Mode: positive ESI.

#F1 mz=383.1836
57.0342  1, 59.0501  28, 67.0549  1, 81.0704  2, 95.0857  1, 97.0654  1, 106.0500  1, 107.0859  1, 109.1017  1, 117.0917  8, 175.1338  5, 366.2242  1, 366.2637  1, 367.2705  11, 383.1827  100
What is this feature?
By mass alone: 117.0917 C6H13O2+, 81.0704 C6H9+. Retention time: 825 s.

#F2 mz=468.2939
203.0537  2 "C6H12NaO6+", 203.1802  1, 307.1537  3 "C15H24NaO5+", 350.2316  3 "C18H33NNaO4+", 351.2144  5, 369.2257  28 "C18H34NaO6+ (C5H9NO lost)", 370.2288  6, 468.2954  100 "C23H43NNaO7+ precursor"
What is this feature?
C23H43NNaO7+; most likely C23H43NO7 as [M+Na]+. No structure assigned. Another ion of the same compound would help confirm this. Retention time: 825 s.

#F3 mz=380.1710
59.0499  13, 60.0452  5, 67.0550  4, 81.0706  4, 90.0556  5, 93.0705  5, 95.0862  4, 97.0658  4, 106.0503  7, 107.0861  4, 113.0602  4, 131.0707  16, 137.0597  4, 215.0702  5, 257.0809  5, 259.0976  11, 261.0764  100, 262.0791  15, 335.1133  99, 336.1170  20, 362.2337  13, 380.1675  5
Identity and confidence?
Precursor loses C2H7N to 335.1133. By mass alone: 131.0707 C6H11O3+, 106.0503 C3H8NO3+, 90.0556 C3H8NO2+, 60.0452 C2H6NO+, 59.0499 C3H7O+. Retention time: 826 s.

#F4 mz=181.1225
55.0552  21 "C4H7+", 67.0551  28 "C5H7+", 69.0708  19 "C5H9+", 79.0550  51 "C6H7+", 81.0707  43 "C6H9+", 83.0862  19 "C6H11+ (C5H6O2 lost)", 93.0706  83 "C7H9+ (C4H8O2 lost)", 95.0863  87 "C7H11+ (C4H6O2 lost)", 107.0498  21 "C7H7O+ (C4H10O lost)", 107.0862  50 "C8H11+ (C3H6O2 lost)", 112.9673  23, 121.0652  20 "C8H9O+ (C3H8O lost)", 121.1017  44 "C9H13+ (C2H4O2 lost)", 130.9777  21, 135.1173  81 "C10H15+ (CH2O2 lost)", 136.0761  21, 137.0603  31 "C8H9O2+ (C3H8 lost)", 145.1017  45 "C11H13+ (2 H2O lost)", 163.1122  100 "C11H15O+ (H2O lost)", 164.0710  24, 164.1163  19, 181.1221  50 "C11H17O2+ precursor"
Which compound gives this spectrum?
C11H17O2+; most likely C11H16O2 as [M+H]+. No structure assigned. Retention time: 827 s.

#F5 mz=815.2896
87.0004  1, 176.0451  9 "C8H9NaO3+•", 299.7109  2, 309.0746  5 "C16H14NaO5+", 324.0972  24, 324.1307  2, 325.1025  5, 355.1163  45 "C18H20NaO6+", 356.1196  10, 369.2256  2, 381.1359  2 "C22H21O6+", 392.1251  3, 395.1145  2, 410.1342  23, 411.1412  7 "C30H19O2+", 413.1809  2, 483.1639  23 "C24H28NaO9+", 484.1699  3, 503.6147  2, 662.0113  2, 815.2907  100 "C42H48NaO15+ precursor"
What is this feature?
Ion formula probably C42H48NaO15+. Retention time: 828 s.

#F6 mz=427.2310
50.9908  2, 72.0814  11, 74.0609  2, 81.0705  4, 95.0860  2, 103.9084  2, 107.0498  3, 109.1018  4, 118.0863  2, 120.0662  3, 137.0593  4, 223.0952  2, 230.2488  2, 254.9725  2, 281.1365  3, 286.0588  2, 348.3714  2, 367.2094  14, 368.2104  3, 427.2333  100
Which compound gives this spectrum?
Ion formula probably C20H36NaO8+. The call may need more than this one scan. Retention time: 829 s.

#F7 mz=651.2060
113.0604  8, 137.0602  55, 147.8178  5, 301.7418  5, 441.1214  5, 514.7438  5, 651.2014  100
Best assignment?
By mass alone: 113.0604 C6H9O2+. Ranked ion formulas (unconfirmed): C32H36NaO13+ (65% of fragment height). Retention time: 829 s.

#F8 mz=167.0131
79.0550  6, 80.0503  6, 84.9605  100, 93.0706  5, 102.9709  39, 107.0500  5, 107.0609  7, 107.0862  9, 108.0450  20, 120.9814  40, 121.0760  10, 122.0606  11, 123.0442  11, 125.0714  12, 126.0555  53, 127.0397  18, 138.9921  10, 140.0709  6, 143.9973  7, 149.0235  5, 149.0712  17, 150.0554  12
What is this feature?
Likely calcium adduct ion: CaC5H7N2O2+. Retention time: 830 s.

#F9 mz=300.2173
67.0549  6 "C5H7+", 69.0706  8 "C5H9+", 79.0548  5 "C6H7+", 81.0707  16 "C6H9+", 89.0604  16, 91.0551  5 "C7H7+", 93.0705  5 "C7H9+", 95.0862  13 "C7H11+", 97.0655  3, 100.0764  100 "C5H10NO+", 101.0601  7 "C5H9O2+", 106.0504  7 "C3H8NO3+", 107.0861  6 "C8H11+", 118.0863  8 "C5H12NO2+", 131.0859  5 "C10H11+", 133.0863  8, 181.0654  5, 241.0493  6, 241.0862  7, 265.1795  6, 283.1769  13, 300.2187  17 "C16H30NO4+ precursor"
Which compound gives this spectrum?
A weak lead: FA 13:1 amide of serine, C16H29NO4, [M+H]+. Retention time: 831 s.

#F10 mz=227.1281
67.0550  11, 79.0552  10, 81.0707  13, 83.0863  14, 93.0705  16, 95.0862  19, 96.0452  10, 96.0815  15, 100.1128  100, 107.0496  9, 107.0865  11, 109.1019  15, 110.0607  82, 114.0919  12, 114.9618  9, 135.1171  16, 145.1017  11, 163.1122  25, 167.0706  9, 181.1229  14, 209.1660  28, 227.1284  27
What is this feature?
Ion formula probably C12H19O4+. Retention time: 833 s.

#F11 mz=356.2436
60.0453  46 "C2H6NO+", 73.0292  29 "C3H5O2+", 79.0548  14 "C6H7+", 81.0708  16 "C6H9+", 88.0401  19 "C3H6NO2+", 89.0601  15, 93.0704  13 "C7H9+", 95.0863  31 "C7H11+", 106.0505  100 "C3H8NO3+", 109.1017  20 "C8H13+", 137.0601  47 "C8H9O2+", 161.1327  15 "C12H17+", 247.0756  15, 251.1998  23, 261.0909  15, 289.0863  16, 307.0974  39, 321.1130  45, 338.2335  39 "C19H32NO4+ (H2O lost)", 339.1238  43, 339.2373  14, 356.2437  56 "C19H34NO5+ precursor"
Identity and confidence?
C19H34NO5+; most likely C19H33NO5 as [M+H]+. No structure assigned. Class: Carboxylic acids and derivatives. Retention time: 834 s.

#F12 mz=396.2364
56.0502  20 "C3H6N+", 60.0452  13 "C2H6NO+", 67.0550  15 "C5H7+", 74.0608  29 "C3H8NO+", 81.0705  19 "C6H9+", 93.0705  20 "C7H9+", 95.0861  14 "C7H11+", 102.0556  39 "C4H8NO2+", 106.0502  18 "C3H8NO3+", 107.0860  7 "C8H11+", 109.0652  18 "C7H9O+", 109.1015  8 "C8H13+", 120.0659  23 "C4H10NO3+", 121.1017  15 "C9H13+", 137.0594  6, 235.1696  6 "C15H23O2+", 277.2165  14, 291.1938  7 "C16H28NaO3+", 378.2248  17, 378.2676  41, 379.1723  13, 396.2361  100 "C19H35NNaO6+ precursor"
Identity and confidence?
C19H35NNaO6+; most likely C19H35NO6 as [M+Na]+. No structure assigned. Retention time: 836 s.
Candidates for C19H35NO6 [M+Na]+, with the chance of each: O=C(O)CCCCCCCCCCCCCCC(=O)NC(CO)C(=O)O (in silico) 0.10; 3-hydroxytetradecanoyl glutamic acid, CCCCCCCCCCCC(O)CC(=O)NC(CCC(=O)O)C(=O)O (in silico) 0.03; other 0.87

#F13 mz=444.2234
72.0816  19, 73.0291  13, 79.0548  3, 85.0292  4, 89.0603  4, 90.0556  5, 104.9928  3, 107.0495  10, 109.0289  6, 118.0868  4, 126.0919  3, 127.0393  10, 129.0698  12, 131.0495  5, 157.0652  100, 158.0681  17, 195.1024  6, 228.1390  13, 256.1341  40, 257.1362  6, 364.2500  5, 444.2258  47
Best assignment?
By mass alone: 157.0652 C11H9O+, 127.0393 C6H7O3+, 109.0289 C6H5O2+, 107.0495 C7H7O+, 73.0291 C3H5O2+, 72.0816 C4H10N+. Retention time: 836 s.

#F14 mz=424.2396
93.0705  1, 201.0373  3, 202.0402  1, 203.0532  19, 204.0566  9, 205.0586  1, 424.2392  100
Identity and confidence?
C21H36NaO7+; most likely C21H36O7 as [M+Na]+. No structure assigned. The selected precursor is its M+1 isotope peak. Retention time: 836 s.

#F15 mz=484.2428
60.0096  1, 85.0287  1, 107.0493  2 "C7H7O+", 107.0857  2 "C8H11+", 112.0377  13 "C3H7NNaO2+", 121.1013  2 "C9H13+", 237.0856  2 "C9H14N2NaO4+", 245.0632  2, 296.1259  9 "C13H18N3O5+", 297.1286  2, 303.1942  2 "C17H28NaO3+", 314.1357  3 "C13H20N3O6+", 367.1639  36 "C19H24N2NaO4+", 368.1671  9, 385.1752  16 "C19H26N2NaO5+ (C5H9NO lost)", 386.1765  2, 439.2011  3, 466.2318  21, 467.2371  5, 484.2425  100 "C24H35N3NaO6+ precursor"
What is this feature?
Ion formula probably C24H35N3NaO6+. Retention time: 839 s.

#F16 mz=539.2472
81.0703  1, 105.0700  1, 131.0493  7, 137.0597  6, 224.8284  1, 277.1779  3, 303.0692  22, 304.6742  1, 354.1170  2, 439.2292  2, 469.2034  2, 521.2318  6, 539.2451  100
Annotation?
By mass alone: 105.0700 C8H9+, 81.0703 C6H9+. Retention time: 839 s.

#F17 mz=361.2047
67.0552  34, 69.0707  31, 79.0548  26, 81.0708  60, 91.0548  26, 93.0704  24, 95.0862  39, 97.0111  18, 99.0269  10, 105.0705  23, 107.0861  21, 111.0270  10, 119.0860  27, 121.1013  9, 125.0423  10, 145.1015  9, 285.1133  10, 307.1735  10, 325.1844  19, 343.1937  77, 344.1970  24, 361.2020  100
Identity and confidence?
Precursor loses 2 H2O to 325.1844, 3 H2O to 307.1735. By mass alone: 145.1015 C11H13+, 119.0860 C9H11+, 107.0861 C8H11+, 105.0705 C8H9+, 95.0862 C7H11+, 93.0704 C7H9+, 91.0548 C7H7+, 81.0708 C6H9+, 79.0548 C6H7+, 69.0707 C5H9+. Often a marker: 91.0548 (benzyl or tropylium); isomers are possible. Retention time: 839 s.

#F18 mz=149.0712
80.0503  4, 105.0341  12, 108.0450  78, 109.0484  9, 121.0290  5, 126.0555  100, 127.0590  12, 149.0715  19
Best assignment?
Ion formula probably C8H9N2O+. Retention time: 841 s.

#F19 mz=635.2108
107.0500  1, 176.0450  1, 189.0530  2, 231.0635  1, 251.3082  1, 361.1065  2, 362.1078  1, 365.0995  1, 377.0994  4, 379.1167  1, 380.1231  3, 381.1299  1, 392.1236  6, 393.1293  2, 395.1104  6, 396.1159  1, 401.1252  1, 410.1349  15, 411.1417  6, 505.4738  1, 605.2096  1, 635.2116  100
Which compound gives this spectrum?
C32H36NaO12+; most likely C32H36O12 as [M+Na]+. No structure assigned. Retention time: 841 s.

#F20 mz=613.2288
65.0394  11 "C5H5+", 107.0498  23 "C7H7O+", 110.0366  11 "C6H6O2+•", 111.0445  30 "C6H7O2+", 121.0289  15 "C7H5O2+", 125.0604  19 "C7H9O2+", 137.0597  9 "C8H9O2+", 153.0551  100 "C8H9O3+", 167.0711  17 "C9H11O3+", 181.0500  31 "C9H9O4+", 225.0757  10, 247.0971  9 "C14H15O4+", 253.0864  12 "C16H13O3+", 297.1128  12 "C18H17O4+", 325.1082  59 "C19H17O5+", 326.1108  12, 339.1236  40 "C20H19O5+", 340.1264  9, 351.1234  11, 357.1340  63, 358.1372  11, 387.1444  10
Annotation?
C32H37O12+; most likely C32H36O12 as [M+H]+. No structure assigned. Retention time: 842 s.
Candidates for C32H36O12 [M+H]+, with the chance of each: COc1cc(C(=O)C(CO)Oc2c(OC)cc(C3Oc4c(OC)cc(C=CCO)cc4C3CO)cc2OC)cc(OC)c1O (in silico) 0.15; other 0.85

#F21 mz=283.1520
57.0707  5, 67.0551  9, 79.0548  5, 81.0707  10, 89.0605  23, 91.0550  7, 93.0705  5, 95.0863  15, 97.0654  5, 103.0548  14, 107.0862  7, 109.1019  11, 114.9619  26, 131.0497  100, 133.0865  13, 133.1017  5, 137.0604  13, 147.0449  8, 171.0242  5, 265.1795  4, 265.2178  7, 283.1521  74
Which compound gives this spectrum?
By mass alone: 133.0865 C6H13O3+, 109.1019 C8H13+, 107.0862 C8H11+, 103.0548 C8H7+, 97.0654 C6H9O+, 95.0863 C7H11+, 91.0550 C7H7+, 89.0605 C4H9O2+, 81.0707 C6H9+, 79.0548 C6H7+, 67.0551 C5H7+. Often a marker: 89.0605 (polyethylene glycol unit); isomers are possible. Retention time: 844 s.

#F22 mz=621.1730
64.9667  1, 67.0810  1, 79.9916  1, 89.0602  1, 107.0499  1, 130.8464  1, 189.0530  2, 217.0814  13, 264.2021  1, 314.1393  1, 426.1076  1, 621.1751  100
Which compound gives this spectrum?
By mass alone: 107.0499 C7H7O+, 89.0602 C4H9O2+. Retention time: 845 s.

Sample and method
Species: Cyrtopodium glutiniferum
MS platform: Q Exactive Plus
Preparation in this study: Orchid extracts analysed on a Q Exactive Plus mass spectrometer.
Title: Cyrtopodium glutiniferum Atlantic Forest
